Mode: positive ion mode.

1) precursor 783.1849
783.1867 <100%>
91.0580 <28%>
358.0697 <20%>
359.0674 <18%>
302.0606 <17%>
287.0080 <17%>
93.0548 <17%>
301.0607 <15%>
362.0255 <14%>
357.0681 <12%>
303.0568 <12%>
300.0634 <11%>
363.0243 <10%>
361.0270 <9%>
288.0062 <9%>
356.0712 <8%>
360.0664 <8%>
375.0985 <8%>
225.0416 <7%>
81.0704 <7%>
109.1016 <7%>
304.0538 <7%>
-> Small ions: 109.1016 C8H13+, 93.0548 C3H9O3+. Eluted at 748 s.

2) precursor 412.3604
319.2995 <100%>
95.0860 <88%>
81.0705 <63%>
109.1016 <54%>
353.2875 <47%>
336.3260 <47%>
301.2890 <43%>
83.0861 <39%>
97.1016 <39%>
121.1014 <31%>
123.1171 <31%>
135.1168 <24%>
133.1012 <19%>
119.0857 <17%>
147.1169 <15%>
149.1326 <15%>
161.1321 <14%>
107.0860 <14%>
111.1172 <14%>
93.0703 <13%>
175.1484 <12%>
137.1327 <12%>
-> Best ion formula, uncertain: C25H50NOS+. Confidence 0.58. Eluted at 743 s.
Peak assignments: 353.2875 C22H41OS+ (loss of C3H9N); 336.3260 C22H42NO+ (loss of C3H8S); 319.2995 C22H39O+ (loss of C3H11NS); 301.2890 C22H37+ (loss of C3H13NOS); 175.1484 C13H19+; 161.1321 C12H17+; 149.1326 C11H17+; 147.1169 C11H15+; 137.1327 C10H17+; 135.1168 C10H15+; 123.1171 C9H15+; 119.0857 C9H11+; 111.1172 C8H15+; 109.1016 C8H13+; 107.0860 C8H11+; 97.1016 C7H13+; 95.0860 C7H11+; 93.0703 C7H9+; 83.0861 C6H11+; 81.0705 C6H9+

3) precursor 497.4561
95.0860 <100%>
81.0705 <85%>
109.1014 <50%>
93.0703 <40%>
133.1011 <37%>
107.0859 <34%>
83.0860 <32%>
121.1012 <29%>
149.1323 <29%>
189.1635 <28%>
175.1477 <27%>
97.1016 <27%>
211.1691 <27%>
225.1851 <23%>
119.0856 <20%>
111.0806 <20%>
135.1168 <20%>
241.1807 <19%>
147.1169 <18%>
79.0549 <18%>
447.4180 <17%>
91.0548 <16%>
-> Best ion formula, uncertain: C31H61O4+. Confidence 0.77. Eluted at 759 s.
Peak assignments: 241.1807 C14H25O3+; 225.1851 C14H25O2+; 211.1691 C13H23O2+; 189.1635 C14H21+; 175.1477 C13H19+; 149.1323 C11H17+; 147.1169 C11H15+; 135.1168 C10H15+; 119.0856 C9H11+; 111.0806 C7H11O+; 109.1014 C8H13+; 107.0859 C8H11+; 97.1016 C7H13+; 95.0860 C7H11+; 93.0703 C7H9+; 91.0548 C7H7+; 83.0860 C6H11+; 81.0705 C6H9+; 79.0549 C6H7+

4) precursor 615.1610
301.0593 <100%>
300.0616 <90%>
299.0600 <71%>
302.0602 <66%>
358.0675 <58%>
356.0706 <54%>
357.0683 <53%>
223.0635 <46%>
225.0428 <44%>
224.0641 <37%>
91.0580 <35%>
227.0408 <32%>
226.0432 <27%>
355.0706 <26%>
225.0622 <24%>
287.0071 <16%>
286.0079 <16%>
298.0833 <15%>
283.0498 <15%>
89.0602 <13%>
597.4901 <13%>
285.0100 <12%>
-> Small ions: 89.0602 C4H9O2+. Eluted at 736 s.

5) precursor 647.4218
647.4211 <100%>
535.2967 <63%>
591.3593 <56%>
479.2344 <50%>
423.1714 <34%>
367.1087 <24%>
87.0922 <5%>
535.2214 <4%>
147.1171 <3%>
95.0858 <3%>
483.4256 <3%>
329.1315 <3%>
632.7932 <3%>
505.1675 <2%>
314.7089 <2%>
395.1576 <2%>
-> Neutral losses: C4H8 to 591.3593. Small ions: 87.0922 C4H11N2+. Tentative formulas, best first: C30H63O14+ (score 0.37, explains 73%). Eluted at 762 s.

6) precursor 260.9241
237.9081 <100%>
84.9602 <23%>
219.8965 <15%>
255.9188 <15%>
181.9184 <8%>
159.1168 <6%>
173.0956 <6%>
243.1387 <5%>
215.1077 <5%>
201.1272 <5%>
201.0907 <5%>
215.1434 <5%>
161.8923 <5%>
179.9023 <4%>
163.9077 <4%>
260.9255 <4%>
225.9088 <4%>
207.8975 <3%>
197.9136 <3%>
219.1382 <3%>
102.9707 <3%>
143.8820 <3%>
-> Reads as inorganic or metal-containing ion. Confidence 0.80. Eluted at 803 s.

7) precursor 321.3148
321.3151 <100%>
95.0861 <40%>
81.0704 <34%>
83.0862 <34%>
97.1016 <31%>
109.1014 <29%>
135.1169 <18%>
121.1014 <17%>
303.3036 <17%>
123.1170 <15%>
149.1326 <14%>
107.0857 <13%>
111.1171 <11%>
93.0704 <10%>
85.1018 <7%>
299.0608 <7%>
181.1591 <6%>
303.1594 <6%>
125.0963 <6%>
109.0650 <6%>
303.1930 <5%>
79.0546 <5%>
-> C22H41O+; most likely C22H42O2 as [M+H-H2O]+. No structure assigned. Confidence 0.86. Eluted at 739 s.
Peak assignments: 321.3151 C22H41O+ precursor; 181.1591 C12H21O+ (loss of C10H20); 149.1326 C11H17+ (loss of C11H24O); 135.1169 C10H15+ (loss of C12H26O); 125.0963 C8H13O+ (loss of C14H28); 123.1170 C9H15+ (loss of C13H26O); 111.1171 C8H15+; 109.1014 C8H13+; 109.0650 C7H9O+; 107.0857 C8H11+; 97.1016 C7H13+; 95.0861 C7H11+; 93.0704 C7H9+; 85.1018 C6H13+; 83.0862 C6H11+; 81.0704 C6H9+; 79.0546 C6H7+

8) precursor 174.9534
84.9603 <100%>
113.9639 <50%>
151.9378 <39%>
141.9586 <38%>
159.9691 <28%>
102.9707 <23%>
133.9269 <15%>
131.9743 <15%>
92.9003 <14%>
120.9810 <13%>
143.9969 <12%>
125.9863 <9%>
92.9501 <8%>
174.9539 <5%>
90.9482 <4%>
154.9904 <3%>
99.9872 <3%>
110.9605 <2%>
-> Reads as inorganic or metal-containing ion. Confidence 0.80. Eluted at 788 s.

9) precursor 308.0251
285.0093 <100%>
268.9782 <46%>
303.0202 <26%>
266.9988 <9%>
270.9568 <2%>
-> Reads as siloxane background ion. Confidence 0.95. Eluted at 747 s.

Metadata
Source given for the study: environmental samples
MS platform: Q Exactive
Preparation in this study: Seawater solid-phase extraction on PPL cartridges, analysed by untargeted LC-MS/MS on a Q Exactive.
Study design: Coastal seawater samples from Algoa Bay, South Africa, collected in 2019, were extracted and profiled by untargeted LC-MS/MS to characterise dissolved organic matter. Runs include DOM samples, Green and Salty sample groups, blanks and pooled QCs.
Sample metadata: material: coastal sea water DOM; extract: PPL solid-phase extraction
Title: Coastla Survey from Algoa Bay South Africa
